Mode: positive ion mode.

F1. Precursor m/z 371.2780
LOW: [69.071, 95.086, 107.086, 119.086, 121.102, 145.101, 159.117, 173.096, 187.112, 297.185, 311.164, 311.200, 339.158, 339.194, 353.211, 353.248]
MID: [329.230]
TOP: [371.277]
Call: Low-mass fragments fit 159.117 C12H15+, 145.101 C11H13+, 121.102 C9H13+, 119.086 C9H11+, 107.086 C8H11+, 95.086 C7H11+, 69.071 C5H9+. Retention time: 12.5 min.

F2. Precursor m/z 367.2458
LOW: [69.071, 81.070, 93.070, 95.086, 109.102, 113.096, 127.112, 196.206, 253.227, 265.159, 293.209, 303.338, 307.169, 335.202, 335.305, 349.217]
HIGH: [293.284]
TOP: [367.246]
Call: Best ion formula, uncertain: C19H36NaO5+. Another ion of the same compound would help confirm this. Retention time: 12.5 min.

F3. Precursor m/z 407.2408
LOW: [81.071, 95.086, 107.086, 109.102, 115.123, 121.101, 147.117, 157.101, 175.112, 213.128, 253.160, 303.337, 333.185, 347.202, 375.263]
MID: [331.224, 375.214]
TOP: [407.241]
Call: Best ion formula, uncertain: C21H36NaO6+. Estimated probability 0.88. Retention time: 12.6 min.
Fragment ions: m/z 81.071 C6H9+ | m/z 95.086 C7H11+ | m/z 107.086 C8H11+ | m/z 109.102 C8H13+ | m/z 121.101 C9H13+ | m/z 147.117 C11H15+ | m/z 157.101 C12H13+ | m/z 175.112 C12H15O+ | m/z 213.128 C15H17O+ | m/z 331.224 C19H32NaO3+ loss of C2H4O3 | m/z 375.214 C20H32NaO5+ loss of CH4O | m/z 407.241 C21H36NaO6+ (precursor)

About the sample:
Listed for the study as a whole: Synechococcus, environmental samples
Acquired on: Orbitrap QExactive HF
Preparation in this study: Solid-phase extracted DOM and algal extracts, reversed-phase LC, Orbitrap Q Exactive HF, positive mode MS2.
Material: mixture of algal extract and marine DOM
Title: DOM Interlab-LCMS 2021 - lab15
MassIVE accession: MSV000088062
